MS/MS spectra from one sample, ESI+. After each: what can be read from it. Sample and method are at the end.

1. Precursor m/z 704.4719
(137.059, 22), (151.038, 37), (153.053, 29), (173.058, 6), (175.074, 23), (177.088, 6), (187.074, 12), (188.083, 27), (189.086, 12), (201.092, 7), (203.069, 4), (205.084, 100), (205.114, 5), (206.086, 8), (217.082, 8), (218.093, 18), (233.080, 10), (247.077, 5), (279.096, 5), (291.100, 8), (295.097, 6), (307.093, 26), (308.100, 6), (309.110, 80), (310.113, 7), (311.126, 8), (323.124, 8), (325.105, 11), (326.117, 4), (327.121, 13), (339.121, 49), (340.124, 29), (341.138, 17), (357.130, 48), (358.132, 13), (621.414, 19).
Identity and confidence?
Formula candidates: C40H66NO9+ (92% of fragment height). The first would be C40H65NO9 as [M+H]+. If C40H66NO9+: main product ions: 357.130 C20H21O6+, 341.138 C20H21O5+, 339.121 C20H19O5+, 327.121 C19H19O5+, 326.117 C22H16NO2+, 325.105 C19H17O5+, 323.124 C20H19O4+, 311.126 C19H19O4+, 309.110 C19H17O4+, 307.093 C19H15O4+, 291.100 C19H15O3+, 233.080 C13H13O4+, 205.084 C12H13O3+, 203.069 C12H11O3+, 187.074 C12H11O2+, 175.074 C11H11O2+, 173.058 C11H9O2+, 153.053 C8H9O3+, 151.038 C8H7O3+, 137.059 C8H9O2+. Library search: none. It comes off at 14.8 min.

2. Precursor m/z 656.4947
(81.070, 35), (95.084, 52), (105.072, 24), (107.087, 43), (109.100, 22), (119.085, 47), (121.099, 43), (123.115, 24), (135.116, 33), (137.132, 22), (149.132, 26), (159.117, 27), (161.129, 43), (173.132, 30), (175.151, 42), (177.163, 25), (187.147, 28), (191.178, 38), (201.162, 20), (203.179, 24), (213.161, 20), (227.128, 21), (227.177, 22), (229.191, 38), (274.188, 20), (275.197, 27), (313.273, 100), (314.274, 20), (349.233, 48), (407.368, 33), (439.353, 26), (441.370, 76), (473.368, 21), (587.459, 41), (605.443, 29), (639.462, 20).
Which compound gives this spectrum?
Low-mass fragments fit 173.132 C13H17+, 137.132 C10H17+, 123.115 C9H15+, 119.085 C9H11+, 109.100 C8H13+, 81.070 C6H9+. Formula: undetermined. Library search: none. It comes off at 14.8 min.

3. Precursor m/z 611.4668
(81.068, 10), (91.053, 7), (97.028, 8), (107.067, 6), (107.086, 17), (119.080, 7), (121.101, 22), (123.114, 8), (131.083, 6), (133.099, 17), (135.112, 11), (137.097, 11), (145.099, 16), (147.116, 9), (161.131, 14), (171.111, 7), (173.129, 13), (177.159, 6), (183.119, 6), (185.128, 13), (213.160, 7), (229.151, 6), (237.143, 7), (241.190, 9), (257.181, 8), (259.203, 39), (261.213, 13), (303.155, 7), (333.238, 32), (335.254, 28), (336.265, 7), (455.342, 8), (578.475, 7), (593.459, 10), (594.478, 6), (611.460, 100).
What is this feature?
Tentative composition C39H63O5+. It comes off at 14.9 min.

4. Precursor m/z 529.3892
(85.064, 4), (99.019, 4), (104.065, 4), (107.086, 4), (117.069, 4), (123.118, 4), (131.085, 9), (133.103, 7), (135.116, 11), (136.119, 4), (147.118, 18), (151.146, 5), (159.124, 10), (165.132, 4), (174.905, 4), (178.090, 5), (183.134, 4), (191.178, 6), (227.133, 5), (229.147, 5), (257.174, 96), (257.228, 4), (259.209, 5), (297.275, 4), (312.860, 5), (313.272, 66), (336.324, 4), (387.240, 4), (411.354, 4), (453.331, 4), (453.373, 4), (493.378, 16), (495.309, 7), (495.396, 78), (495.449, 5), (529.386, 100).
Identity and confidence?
Low-mass fragments fit 131.085 C10H11+. Formula: undetermined. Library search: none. It comes off at 14.9 min.

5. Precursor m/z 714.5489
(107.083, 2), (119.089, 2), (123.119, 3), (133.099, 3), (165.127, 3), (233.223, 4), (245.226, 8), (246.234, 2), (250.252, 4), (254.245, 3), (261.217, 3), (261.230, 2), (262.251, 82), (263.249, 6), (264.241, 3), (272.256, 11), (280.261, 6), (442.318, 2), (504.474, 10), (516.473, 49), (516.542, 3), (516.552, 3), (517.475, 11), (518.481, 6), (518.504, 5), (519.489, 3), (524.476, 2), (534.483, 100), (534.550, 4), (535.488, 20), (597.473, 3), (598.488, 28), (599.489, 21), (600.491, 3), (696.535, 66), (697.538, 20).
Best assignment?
Tentatively the lipid HexCer 34:2;O3 (C40H75NO9, [M+H]+). (p = 0.59). It comes off at 14.9 min.
Assigned peaks: m/z 696.535 C40H74NO8+; m/z 599.489 C38H65NO4+•; m/z 598.488 C39H66O4+•; m/z 534.483 C34H64NO3+; m/z 516.473 C34H62NO2+; m/z 504.474 C33H62NO2+; m/z 280.261 C18H34NO+; m/z 272.256 C16H34NO2+; m/z 262.251 C18H32N+; m/z 250.252 C17H32N+; m/z 245.226 C18H29+

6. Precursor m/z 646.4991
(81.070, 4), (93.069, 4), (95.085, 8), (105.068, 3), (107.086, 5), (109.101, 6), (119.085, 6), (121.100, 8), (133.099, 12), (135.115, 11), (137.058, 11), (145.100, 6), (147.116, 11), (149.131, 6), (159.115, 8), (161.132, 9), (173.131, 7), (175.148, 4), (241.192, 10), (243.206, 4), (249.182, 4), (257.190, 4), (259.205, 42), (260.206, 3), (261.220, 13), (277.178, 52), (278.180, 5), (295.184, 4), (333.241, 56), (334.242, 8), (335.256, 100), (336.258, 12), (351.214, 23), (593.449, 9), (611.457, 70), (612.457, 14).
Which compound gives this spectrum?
Tentative composition C39H68NO6+. It comes off at 14.9 min.
Assigned peaks: m/z 612.457 C38H62NO5+; m/z 593.449 C39H61O4+; m/z 351.214 C20H31O5+; m/z 335.256 C21H35O3+; m/z 333.241 C21H33O3+; m/z 277.178 C17H25O3+; m/z 261.220 C18H29O+; m/z 259.205 C18H27O+; m/z 249.182 C16H25O2+; m/z 241.192 C18H25+; m/z 173.131 C13H17+; m/z 159.115 C12H15+; m/z 145.100 C11H13+; m/z 137.058 C8H9O2+; m/z 119.085 C9H11+; m/z 109.101 C8H13+; m/z 95.085 C7H11+; m/z 81.070 C6H9+

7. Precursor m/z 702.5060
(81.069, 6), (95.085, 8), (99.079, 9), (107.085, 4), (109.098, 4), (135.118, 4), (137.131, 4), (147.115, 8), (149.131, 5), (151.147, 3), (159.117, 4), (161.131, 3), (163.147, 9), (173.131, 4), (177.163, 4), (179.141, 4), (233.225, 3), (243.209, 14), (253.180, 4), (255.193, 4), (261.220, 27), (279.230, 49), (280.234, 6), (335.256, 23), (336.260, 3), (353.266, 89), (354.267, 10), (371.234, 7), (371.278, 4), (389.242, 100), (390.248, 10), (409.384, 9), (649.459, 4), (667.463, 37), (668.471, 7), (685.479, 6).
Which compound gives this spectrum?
Formula candidates: C38H73NO8P+ (93% of fragment height). The first would be C38H72NO8P as [M+H]+. If C38H73NO8P+: fragment formulas: 685.479 C38H70O8P+, 667.463 C38H68O7P+, 389.242 C20H38O5P+, 353.266 C21H37O4+, 335.256 C21H35O3+, 279.230 C18H31O2+, 261.220 C18H29O+, 243.209 C18H27+, 163.147 C12H19+, 137.131 C10H17+, 99.079 C6H11O+, 95.085 C7H11+, 81.069 C6H9+. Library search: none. It comes off at 14.9 min.

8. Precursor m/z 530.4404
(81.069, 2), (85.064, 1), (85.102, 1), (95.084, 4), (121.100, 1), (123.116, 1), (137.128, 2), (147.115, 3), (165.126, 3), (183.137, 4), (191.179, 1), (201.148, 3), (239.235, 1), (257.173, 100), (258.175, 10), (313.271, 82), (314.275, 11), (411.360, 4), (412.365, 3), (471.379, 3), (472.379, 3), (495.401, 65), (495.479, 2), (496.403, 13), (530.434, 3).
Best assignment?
Tentative composition C30H60NO6+. It comes off at 15.0 min.
Assigned peaks: m/z 530.434 C30H60NO6+ precursor; m/z 495.401 C30H55O5+; m/z 411.360 C29H47O+; m/z 313.271 C19H37O3+; m/z 257.173 C14H25O4+; m/z 183.137 C11H19O2+

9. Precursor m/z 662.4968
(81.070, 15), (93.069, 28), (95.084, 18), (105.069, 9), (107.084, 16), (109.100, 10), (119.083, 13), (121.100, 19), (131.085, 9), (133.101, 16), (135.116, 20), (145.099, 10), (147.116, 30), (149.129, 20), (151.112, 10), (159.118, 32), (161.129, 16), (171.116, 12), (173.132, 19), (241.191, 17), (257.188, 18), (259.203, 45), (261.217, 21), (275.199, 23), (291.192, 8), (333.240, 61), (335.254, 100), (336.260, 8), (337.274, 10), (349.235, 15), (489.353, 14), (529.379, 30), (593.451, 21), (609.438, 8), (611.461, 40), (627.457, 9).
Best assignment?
Tentative composition C39H68NO7+. It comes off at 15.1 min.
Assigned peaks: m/z 627.457 C39H63O6+; m/z 489.353 C30H49O5+; m/z 349.235 C21H33O4+; m/z 335.254 C21H35O3+; m/z 333.240 C21H33O3+; m/z 291.192 C18H27O3+; m/z 275.199 C18H27O2+; m/z 259.203 C18H27O+; m/z 257.188 C18H25O+; m/z 173.132 C13H17+; m/z 171.116 C13H15+; m/z 145.099 C11H13+; m/z 131.085 C10H11+; m/z 109.100 C8H13+; m/z 105.069 C8H9+; m/z 93.069 C7H9+; m/z 81.070 C6H9+

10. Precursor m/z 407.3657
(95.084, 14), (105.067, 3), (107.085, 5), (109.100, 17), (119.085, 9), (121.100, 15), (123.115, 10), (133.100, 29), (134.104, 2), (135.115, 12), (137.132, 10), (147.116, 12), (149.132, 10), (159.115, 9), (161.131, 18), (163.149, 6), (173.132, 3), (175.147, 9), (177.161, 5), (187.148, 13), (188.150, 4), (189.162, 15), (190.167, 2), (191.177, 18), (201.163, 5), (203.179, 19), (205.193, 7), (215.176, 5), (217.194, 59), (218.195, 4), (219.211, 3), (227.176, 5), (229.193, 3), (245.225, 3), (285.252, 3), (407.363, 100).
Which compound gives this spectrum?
The ion is C30H47+. A better scan would help confirm this. (p = 0.96). It comes off at 15.1 min.
Assigned peaks: m/z 407.363 C30H47+ precursor; m/z 245.225 C18H29+; m/z 229.193 C17H25+; m/z 217.194 C16H25+; m/z 205.193 C15H25+; m/z 201.163 C15H21+; m/z 191.177 C14H23+; m/z 189.162 C14H21+; m/z 187.148 C14H19+; m/z 175.147 C13H19+; m/z 173.132 C13H17+; m/z 159.115 C12H15+; m/z 137.132 C10H17+; m/z 119.085 C9H11+; m/z 109.100 C8H13+; m/z 107.085 C8H11+; m/z 95.084 C7H11+

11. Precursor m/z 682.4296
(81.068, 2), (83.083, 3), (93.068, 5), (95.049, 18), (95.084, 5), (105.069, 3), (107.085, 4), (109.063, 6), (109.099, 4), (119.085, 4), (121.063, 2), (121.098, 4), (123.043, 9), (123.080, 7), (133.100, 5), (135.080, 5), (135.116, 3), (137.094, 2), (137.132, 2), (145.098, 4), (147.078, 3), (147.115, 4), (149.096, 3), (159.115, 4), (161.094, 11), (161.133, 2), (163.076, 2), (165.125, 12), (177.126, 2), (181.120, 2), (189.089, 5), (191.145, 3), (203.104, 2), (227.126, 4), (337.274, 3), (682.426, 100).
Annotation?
Low-mass fragments fit 159.115 C12H15+, 149.096 C10H13O+, 137.132 C10H17+, 135.080 C9H11O+, 123.080 C8H11O+, 119.085 C9H11+, 107.085 C8H11+, 105.069 C8H9+, 95.084 C7H11+, 95.049 C6H7O+, 93.068 C7H9+. Formula: undetermined. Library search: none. It comes off at 15.1 min.

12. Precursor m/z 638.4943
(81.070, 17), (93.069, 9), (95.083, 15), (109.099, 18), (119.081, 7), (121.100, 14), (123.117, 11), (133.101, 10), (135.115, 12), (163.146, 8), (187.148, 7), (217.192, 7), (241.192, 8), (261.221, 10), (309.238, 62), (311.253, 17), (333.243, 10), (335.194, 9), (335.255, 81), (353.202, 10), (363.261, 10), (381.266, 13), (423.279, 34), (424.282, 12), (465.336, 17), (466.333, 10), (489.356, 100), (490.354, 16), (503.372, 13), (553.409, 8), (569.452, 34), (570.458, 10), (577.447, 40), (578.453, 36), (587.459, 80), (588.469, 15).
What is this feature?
Low-mass fragments fit 93.069 C7H9+. Formula: undetermined. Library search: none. It comes off at 15.1 min.

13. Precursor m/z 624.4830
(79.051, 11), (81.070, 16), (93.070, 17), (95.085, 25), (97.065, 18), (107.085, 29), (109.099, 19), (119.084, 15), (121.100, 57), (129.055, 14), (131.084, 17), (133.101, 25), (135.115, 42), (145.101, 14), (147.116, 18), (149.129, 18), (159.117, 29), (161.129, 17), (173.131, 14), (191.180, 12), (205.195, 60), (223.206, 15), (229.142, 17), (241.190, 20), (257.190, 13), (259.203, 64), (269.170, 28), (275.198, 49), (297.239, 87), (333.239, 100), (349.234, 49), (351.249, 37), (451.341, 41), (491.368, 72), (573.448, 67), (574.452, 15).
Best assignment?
Tentative composition C36H66NO7+. (p = 0.73). It comes off at 15.1 min.
Assigned peaks: m/z 491.368 C30H51O5+; m/z 451.341 C27H47O5+; m/z 351.249 C21H35O4+; m/z 349.234 C21H33O4+; m/z 333.239 C21H33O3+; m/z 297.239 C18H33O3+; m/z 275.198 C18H27O2+; m/z 259.203 C18H27O+; m/z 229.142 C12H21O4+; m/z 173.131 C13H17+; m/z 131.084 C10H11+; m/z 119.084 C9H11+; m/z 109.099 C8H13+; m/z 107.085 C8H11+; m/z 95.085 C7H11+; m/z 93.070 C7H9+; m/z 81.070 C6H9+

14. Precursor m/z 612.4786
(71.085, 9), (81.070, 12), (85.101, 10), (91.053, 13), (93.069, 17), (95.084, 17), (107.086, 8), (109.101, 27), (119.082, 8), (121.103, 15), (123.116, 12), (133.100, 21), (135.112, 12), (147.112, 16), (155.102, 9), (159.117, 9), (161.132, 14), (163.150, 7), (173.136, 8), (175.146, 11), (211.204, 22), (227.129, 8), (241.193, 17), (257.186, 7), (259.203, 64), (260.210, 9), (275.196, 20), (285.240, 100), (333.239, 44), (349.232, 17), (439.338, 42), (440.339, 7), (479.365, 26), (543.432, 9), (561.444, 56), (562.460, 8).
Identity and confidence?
Low-mass fragments fit 123.116 C9H15+, 107.086 C8H11+, 93.069 C7H9+, 91.053 C7H7+, 85.101 C6H13+, 81.070 C6H9+, 71.085 C5H11+. Formula: undetermined. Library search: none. It comes off at 15.1 min.

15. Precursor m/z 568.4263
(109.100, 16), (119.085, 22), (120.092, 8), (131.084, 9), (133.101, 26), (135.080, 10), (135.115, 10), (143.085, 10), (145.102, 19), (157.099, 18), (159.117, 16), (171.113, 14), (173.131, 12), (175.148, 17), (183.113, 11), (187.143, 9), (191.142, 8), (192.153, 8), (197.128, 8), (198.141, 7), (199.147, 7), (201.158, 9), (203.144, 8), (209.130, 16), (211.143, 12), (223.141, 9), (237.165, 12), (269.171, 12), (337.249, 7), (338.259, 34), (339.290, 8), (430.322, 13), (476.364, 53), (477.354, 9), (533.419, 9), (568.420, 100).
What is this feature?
Low-mass fragments fit 173.131 C13H17+, 143.085 C11H11+, 135.080 C9H11O+, 131.084 C10H11+, 119.085 C9H11+, 109.100 C8H13+. Formula: undetermined. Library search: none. It comes off at 15.2 min.

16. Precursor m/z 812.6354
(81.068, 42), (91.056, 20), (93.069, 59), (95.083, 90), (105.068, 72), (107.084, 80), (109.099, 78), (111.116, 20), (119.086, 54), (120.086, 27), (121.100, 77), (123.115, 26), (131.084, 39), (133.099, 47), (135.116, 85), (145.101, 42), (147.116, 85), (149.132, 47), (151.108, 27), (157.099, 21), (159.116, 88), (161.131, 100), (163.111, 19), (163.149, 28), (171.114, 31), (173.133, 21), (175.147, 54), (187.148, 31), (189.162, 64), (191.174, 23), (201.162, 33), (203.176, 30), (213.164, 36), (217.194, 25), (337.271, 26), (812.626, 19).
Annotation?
Tentative composition C50H86NO7+. (p = 0.75). It comes off at 15.2 min.
Assigned peaks: m/z 812.626 C50H86NO7+ precursor; m/z 337.271 C21H37O3+; m/z 217.194 C16H25+; m/z 201.162 C15H21+; m/z 189.162 C14H21+; m/z 187.148 C14H19+; m/z 175.147 C13H19+; m/z 163.111 C11H15O+; m/z 159.116 C12H15+; m/z 131.084 C10H11+; m/z 123.115 C9H15+; m/z 111.116 C8H15+; m/z 109.099 C8H13+; m/z 107.084 C8H11+; m/z 93.069 C7H9+; m/z 81.068 C6H9+

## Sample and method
Sample origin: Euphorbia lagascae
Acquired on: maXis
Preparation in this study: Frozen whole plants ground, extracted with ethyl acetate then acetonitrile under sonication, redissolved at 10 mg/ml in methanol/acetonitrile 3:7 with ammonium formate; qTOF maXis II, ESI positive, reverse phase C18.
Material: whole plant, pooled specimens
Extract: ethyl acetate then acetonitrile
Setting: botanical garden greenhouse
Method: LC-MS/MS reverse phase C18, ESI positive, qTOF maXis II
Dataset: Metabolomic profiles of 43 Euphorbia species
MassIVE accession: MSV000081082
